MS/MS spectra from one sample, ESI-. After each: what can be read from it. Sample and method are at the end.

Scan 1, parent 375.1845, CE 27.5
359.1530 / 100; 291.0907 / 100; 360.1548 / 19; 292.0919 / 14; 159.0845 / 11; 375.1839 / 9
Tentative formulas, best first: C20H28N2O3P-, score 0.60; C21H28ClN2O2-, score 0.35. The first would be C20H29N2O3P as [M-H]-. If C20H28N2O3P-: fragments: 359.1530 C19H24N2O3P-, 291.0907 C14H16N2O3P-.

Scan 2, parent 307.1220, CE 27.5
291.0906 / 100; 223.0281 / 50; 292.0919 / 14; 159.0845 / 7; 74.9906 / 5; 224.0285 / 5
Tentative formulas, best first: C13H23O6S-, score 0.61; C16H20ClN2O2-, score 0.39. The first would be C13H24O6S as [M-H]-. If C13H23O6S-: peaks explained: 291.0906 C12H19O6S-, 223.0281 C7H11O6S-, 159.0845 C8H15OS-, 74.9906 C2H3OS-.

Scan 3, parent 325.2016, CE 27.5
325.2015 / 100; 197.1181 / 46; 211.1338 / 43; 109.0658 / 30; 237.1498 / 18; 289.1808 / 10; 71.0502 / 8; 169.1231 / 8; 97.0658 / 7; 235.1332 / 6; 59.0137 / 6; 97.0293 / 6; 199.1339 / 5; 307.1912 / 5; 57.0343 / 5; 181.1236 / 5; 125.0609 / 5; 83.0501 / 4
Tentatively the lipid FA 18:3;O3 (C18H30O5, [M-H]-). Estimated probability 0.67.
Peak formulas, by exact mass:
- 57.0343 C3H5O-
- 59.0137 C2H3O2-
- 71.0502 C4H7O-
- 83.0501 C5H7O-
- 97.0293 C5H5O2-
- 97.0658 C6H9O-
- 109.0658 C7H9O-
- 125.0609 C7H9O2-
- 169.1231 C10H17O2- (C8H12O3 lost)
- 181.1236 C11H17O2- (C7H12O3 lost)
- 197.1181 C11H17O3- (C7H12O2 lost)
- 199.1339 C11H19O3- (C7H10O2 lost)
- 211.1338 C12H19O3- (C6H10O2 lost)
- 237.1498 C14H21O3- (C4H8O2 lost)
- 289.1808 C18H25O3- (2 H2O lost)
- 307.1912 C18H27O4- (H2O lost)
- 325.2015 C18H29O5- (precursor)

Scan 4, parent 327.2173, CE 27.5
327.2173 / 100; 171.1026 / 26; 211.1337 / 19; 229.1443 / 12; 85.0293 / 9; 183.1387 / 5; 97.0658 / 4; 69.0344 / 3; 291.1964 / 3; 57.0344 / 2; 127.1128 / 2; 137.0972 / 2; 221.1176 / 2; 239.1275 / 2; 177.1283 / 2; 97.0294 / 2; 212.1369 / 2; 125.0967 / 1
Likely the lipid FA 18:2;O3 (C18H32O5, [M-H]-). Estimated probability 0.72.
Peak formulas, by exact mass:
- 57.0344 C3H5O-
- 69.0344 C4H5O-
- 85.0293 C4H5O2-
- 97.0294 C5H5O2-
- 97.0658 C6H9O-
- 125.0967 C8H13O-
- 127.1128 C8H15O-
- 137.0972 C9H13O- (C9H18O4 lost)
- 171.1026 C9H15O3- (C9H16O2 lost)
- 177.1283 C12H17O- (C6H14O4 lost)
- 183.1387 C11H19O2- (C7H12O3 lost)
- 211.1337 C12H19O3- (C6H12O2 lost)
- 229.1443 C12H21O4- (C6H10O lost)
- 291.1964 C18H27O3- (2 H2O lost)
- 327.2173 C18H31O5- (precursor)

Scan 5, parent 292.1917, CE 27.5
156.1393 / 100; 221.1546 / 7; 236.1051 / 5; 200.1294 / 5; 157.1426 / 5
Likely Nonivamide, CCCCCCCCC(=O)NCc1ccc(O)c(OC)c1 (C17H27NO3, [M-H]-). Likely class: Phenols. Estimated probability 0.74.
Candidates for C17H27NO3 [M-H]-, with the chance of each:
- Nonivamide, CCCCCCCCC(=O)NCc1ccc(O)c(OC)c1 0.74
- Nordihydrocapsaicin, COc1cc(CNC(=O)CCCCCC(C)C)ccc1O 0.16
- none of these 0.10
Peak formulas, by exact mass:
- 156.1393 C9H18NO- (*NC(=O)CCCCCCCC)
- 200.1294 C10H18NO3- (C7H8 lost)
- 221.1546 C14H21O2- (C3H5NO lost)

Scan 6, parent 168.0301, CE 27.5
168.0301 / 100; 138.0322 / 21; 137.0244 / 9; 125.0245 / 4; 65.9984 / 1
Ion C7H6NO4-, likely [M-H]- of C7H7NO4; structure open.

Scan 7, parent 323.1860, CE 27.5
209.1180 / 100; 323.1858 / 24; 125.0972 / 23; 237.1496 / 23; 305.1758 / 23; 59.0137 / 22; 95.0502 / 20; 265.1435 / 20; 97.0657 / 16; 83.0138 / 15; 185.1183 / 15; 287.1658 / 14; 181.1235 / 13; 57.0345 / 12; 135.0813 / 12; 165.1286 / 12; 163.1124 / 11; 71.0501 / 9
Tentatively the lipid FA 18:4;O3 (C18H28O5, [M-H]-). Estimated probability 0.51.
Peak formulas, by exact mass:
- 57.0345 C3H5O-
- 59.0137 C2H3O2-
- 71.0501 C4H7O-
- 83.0138 C4H3O2-
- 95.0502 C6H7O-
- 97.0657 C6H9O-
- 125.0972 C8H13O- (C10H14O4 lost)
- 135.0813 C9H11O- (C9H16O4 lost)
- 163.1124 C11H15O- (C7H12O4 lost)
- 165.1286 C11H17O- (C7H10O4 lost)
- 181.1235 C11H17O2- (C7H10O3 lost)
- 185.1183 C10H17O3- (C8H10O2 lost)
- 209.1180 C12H17O3- (C6H10O2 lost)
- 237.1496 C14H21O3- (C4H6O2 lost)
- 287.1658 C18H23O3- (2 H2O lost)
- 305.1758 C18H25O4- (H2O lost)
- 323.1858 C18H27O5- (precursor)

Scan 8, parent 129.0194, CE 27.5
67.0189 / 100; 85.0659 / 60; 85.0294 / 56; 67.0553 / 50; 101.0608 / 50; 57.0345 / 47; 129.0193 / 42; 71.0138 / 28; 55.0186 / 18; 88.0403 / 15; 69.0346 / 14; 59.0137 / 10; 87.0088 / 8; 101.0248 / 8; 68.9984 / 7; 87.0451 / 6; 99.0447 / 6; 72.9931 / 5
Best ion formula, uncertain: C5H5O4-. This spectrum alone may not be enough to confirm it. Estimated probability 0.84.
Peak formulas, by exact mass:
- 55.0186 C3H3O- (C2H2O3 lost)
- 57.0345 C3H5O- (C2O3 lost)
- 59.0137 C2H3O2- (C3H2O2 lost)
- 67.0189 C4H3O- (CH2O3 lost)
- 68.9984 C3HO2- (C2H4O2 lost)
- 71.0138 C3H3O2- (C2H2O2 lost)
- 72.9931 C2HO3- (C3H4O lost)
- 85.0294 C4H5O2- (CO2 lost)
- 87.0088 C3H3O3- (C2H2O lost)
- 101.0248 C4H5O3- (CO lost)
- 129.0193 C5H5O4- (precursor)

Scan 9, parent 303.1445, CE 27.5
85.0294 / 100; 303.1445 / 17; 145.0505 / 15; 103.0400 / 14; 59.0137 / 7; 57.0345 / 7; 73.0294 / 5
Ion C14H23O7-, likely [M-H]- of C14H24O7; structure open. Estimated probability 0.71.
Peak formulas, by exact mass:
- 57.0345 C3H5O-
- 59.0137 C2H3O2-
- 73.0294 C3H5O2-
- 85.0294 C4H5O2-
- 103.0400 C4H7O3-
- 145.0505 C6H9O4- (C8H14O3 lost)
- 303.1445 C14H23O7- (precursor)

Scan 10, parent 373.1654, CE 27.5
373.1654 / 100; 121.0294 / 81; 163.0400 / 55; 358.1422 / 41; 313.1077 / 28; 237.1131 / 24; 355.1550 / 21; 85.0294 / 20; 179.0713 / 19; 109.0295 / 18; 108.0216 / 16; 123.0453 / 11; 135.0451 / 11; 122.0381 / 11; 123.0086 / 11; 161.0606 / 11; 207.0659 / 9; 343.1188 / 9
Tentatively Hexahydrocurcumin, COc1cc(CCC(=O)CC(O)CCc2ccc(O)c(OC)c2)ccc1O or a related isomer (C21H26O6, [M-H]-). Estimated probability 0.50.
Peak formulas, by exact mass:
- 85.0294 C4H5O2-
- 108.0216 C6H4O2-•
- 109.0295 C6H5O2-
- 121.0294 C7H5O2-
- 122.0381 C7H6O2-•
- 123.0453 C7H7O2-
- 135.0451 C8H7O2-
- 161.0606 C10H9O2-
- 163.0400 C9H7O3-
- 179.0713 C10H11O3- (C11H14O3 lost)
- 207.0659 C11H11O4- (C10H14O2 lost)
- 237.1131 C13H17O4- (C8H8O2 lost)
- 343.1188 C19H19O6- (C2H6 lost)
- 355.1550 C21H23O5- (H2O lost)
- 358.1422 C20H22O6-•
- 373.1654 C21H25O6- (precursor)

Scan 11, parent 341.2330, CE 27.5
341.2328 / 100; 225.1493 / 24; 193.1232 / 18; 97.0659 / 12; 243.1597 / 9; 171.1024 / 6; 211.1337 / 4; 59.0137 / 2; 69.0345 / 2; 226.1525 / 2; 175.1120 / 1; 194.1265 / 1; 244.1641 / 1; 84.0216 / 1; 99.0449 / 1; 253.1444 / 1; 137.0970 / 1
Tentatively the lipid FA 18:2;O3 methyl ester (C19H34O5, [M-H]-). Estimated probability 0.57.
Peak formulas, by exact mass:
- 59.0137 C2H3O2-
- 69.0345 C4H5O-
- 97.0659 C6H9O-
- 99.0449 C5H7O2-
- 137.0970 C9H13O-
- 171.1024 C9H15O3- (C10H18O2 lost)
- 193.1232 C12H17O2- (C7H16O3 lost)
- 211.1337 C12H19O3- (C7H14O2 lost)
- 225.1493 C13H21O3- (C6H12O2 lost)
- 253.1444 C14H21O4- (C5H12O lost)
- 341.2328 C19H33O5- (precursor)

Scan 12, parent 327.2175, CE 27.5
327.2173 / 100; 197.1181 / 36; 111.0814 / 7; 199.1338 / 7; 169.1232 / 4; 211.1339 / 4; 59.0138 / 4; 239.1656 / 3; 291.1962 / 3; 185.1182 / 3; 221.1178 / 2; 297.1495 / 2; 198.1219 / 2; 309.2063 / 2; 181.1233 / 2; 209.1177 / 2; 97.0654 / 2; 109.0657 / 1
Ion C18H31O5-, likely [M-H]- of C18H32O5; structure open. Likely class: Fatty Acyls. Estimated probability 0.96.
Peak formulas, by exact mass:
- 59.0138 C2H3O2-
- 97.0654 C6H9O-
- 109.0657 C7H9O-
- 111.0814 C7H11O-
- 169.1232 C10H17O2- (C8H14O3 lost)
- 181.1233 C11H17O2- (C7H14O3 lost)
- 185.1182 C10H17O3- (C8H14O2 lost)
- 197.1181 C11H17O3- (C7H14O2 lost)
- 199.1338 C11H19O3- (C7H12O2 lost)
- 211.1339 C12H19O3- (C6H12O2 lost)
- 239.1656 C14H23O3- (C4H8O2 lost)
- 327.2173 C18H31O5- (precursor)

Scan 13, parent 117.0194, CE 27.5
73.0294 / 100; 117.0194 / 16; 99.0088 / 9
Likely Succinic acid, O=C(O)CCC(=O)O (C4H6O4, [M-H]-). Estimated probability 0.72.
Candidates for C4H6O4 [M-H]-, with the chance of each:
- Succinic acid, O=C(O)CCC(=O)O 0.72
- none of these 0.28
Peak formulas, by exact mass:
- 73.0294 C3H5O2- (CO2 lost)
- 99.0088 C4H3O3- (H2O lost)
- 117.0194 C4H5O4- (precursor)

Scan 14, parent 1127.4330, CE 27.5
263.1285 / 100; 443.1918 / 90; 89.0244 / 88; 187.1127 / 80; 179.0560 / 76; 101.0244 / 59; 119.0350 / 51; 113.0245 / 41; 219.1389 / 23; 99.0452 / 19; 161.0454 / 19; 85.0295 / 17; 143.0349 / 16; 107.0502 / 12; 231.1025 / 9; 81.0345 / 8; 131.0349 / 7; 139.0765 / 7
Low-mass fragments fit 113.0245 C5H5O3-, 107.0502 C7H7O-, 101.0244 C4H5O3-, 99.0452 C5H7O2-, 89.0244 C3H5O3-, 85.0295 C4H5O2-, 81.0345 C5H5O-. Possible markers: 113.0245 (hexuronic acid or hexose fragment), 89.0244 (lactate).

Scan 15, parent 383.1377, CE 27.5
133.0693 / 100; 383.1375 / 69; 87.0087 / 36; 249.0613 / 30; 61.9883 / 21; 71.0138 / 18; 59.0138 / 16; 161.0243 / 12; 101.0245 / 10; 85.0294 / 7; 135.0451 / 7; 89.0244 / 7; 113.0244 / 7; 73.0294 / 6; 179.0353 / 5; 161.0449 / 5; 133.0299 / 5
Low-mass fragments fit 113.0244 C5H5O3-, 101.0245 C4H5O3-, 89.0244 C3H5O3-, 87.0087 C3H3O3-, 85.0294 C4H5O2-, 73.0294 C3H5O2-, 71.0138 C3H3O2-, 59.0138 C2H3O2-.

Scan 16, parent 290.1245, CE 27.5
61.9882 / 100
Ion formula C12H20NO7-; adduct and structure open. Estimated probability 0.90.

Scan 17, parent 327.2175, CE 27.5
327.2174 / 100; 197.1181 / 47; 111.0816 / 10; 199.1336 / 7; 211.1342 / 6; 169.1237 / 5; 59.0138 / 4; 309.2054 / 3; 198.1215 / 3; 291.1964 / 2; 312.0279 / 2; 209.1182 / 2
Ion C18H31O5-, likely [M-H]- of C18H32O5; structure open. Likely class: Fatty Acyls. Estimated probability 0.99.
Peak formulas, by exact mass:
- 59.0138 C2H3O2-
- 111.0816 C7H11O-
- 169.1237 C10H17O2- (C8H14O3 lost)
- 197.1181 C11H17O3- (C7H14O2 lost)
- 199.1336 C11H19O3- (C7H12O2 lost)
- 209.1182 C12H17O3- (C6H14O2 lost)
- 211.1342 C12H19O3- (C6H12O2 lost)
- 291.1964 C18H27O3- (2 H2O lost)
- 327.2174 C18H31O5- (precursor)

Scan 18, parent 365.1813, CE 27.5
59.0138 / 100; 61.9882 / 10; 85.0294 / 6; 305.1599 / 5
Low-mass fragments fit 85.0294 C4H5O2-, 59.0138 C2H3O2-.

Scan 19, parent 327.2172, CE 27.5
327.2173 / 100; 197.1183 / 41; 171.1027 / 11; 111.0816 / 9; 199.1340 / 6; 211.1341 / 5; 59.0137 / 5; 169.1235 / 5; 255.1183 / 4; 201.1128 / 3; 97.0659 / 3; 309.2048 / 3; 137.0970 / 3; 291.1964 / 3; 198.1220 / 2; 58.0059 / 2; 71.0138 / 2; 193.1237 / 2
Ion C18H31O5-, likely [M-H]- of C18H32O5; structure open. Likely class: Fatty Acyls. Estimated probability 0.96.
Peak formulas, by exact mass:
- 59.0137 C2H3O2-
- 71.0138 C3H3O2-
- 97.0659 C6H9O-
- 111.0816 C7H11O-
- 137.0970 C9H13O- (C9H18O4 lost)
- 169.1235 C10H17O2- (C8H14O3 lost)
- 171.1027 C9H15O3- (C9H16O2 lost)
- 193.1237 C12H17O2- (C6H14O3 lost)
- 197.1183 C11H17O3- (C7H14O2 lost)
- 199.1340 C11H19O3- (C7H12O2 lost)
- 201.1128 C10H17O4- (C8H14O lost)
- 211.1341 C12H19O3- (C6H12O2 lost)
- 291.1964 C18H27O3- (2 H2O lost)
- 327.2173 C18H31O5- (precursor)

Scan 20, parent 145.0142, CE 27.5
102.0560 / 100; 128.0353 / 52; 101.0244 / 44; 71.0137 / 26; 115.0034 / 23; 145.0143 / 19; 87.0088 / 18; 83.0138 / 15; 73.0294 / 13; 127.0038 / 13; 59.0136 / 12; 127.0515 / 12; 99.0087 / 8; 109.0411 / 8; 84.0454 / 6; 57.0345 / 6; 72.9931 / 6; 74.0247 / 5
Ion formula C5H5O5-; adduct and structure open.

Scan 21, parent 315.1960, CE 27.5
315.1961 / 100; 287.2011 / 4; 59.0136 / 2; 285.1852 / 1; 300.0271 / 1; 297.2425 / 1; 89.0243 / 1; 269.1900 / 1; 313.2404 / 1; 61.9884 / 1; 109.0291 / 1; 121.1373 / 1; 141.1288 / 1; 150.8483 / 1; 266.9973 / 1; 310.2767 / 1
Best ion formula, uncertain: C20H27O3-.

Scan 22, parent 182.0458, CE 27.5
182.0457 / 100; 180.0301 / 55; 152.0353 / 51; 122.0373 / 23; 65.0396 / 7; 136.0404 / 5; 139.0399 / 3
Ion formula C8H8NO4-; adduct and structure open. Estimated probability 0.99.
Peak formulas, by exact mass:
- 65.0396 C5H5- (C3H3NO4 lost)
- 122.0373 C7H6O2-•
- 136.0404 C7H6NO2- (CH2O2 lost)
- 139.0399 C7H7O3- (HNCO lost)
- 152.0353 C7H6NO3- (CH2O lost)
- 182.0457 C8H8NO4- (precursor)

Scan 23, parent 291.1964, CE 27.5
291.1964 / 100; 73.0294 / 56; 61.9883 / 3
Ion C18H27O3-, likely [M-H]- of C18H28O3; structure open. Estimated probability 0.83.
Peak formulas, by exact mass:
- 73.0294 C3H5O2-
- 291.1964 C18H27O3- (precursor)

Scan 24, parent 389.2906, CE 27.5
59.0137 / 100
Best ion formula, uncertain: C21H41O6-. Estimated probability 0.82.
Peak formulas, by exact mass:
- 59.0137 C2H3O2-

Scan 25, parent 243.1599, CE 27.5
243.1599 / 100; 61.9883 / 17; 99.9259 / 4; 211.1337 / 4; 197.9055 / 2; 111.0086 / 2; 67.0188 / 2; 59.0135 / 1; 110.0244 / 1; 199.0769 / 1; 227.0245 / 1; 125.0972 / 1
Losses from the precursor: CH4O to 211.1337. Low-mass fragments fit 67.0188 C4H3O-, 59.0135 C2H3O2-.

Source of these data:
Species named by the depositors: Forsythia viridissima
MS platform: Q Exactive
Dataset: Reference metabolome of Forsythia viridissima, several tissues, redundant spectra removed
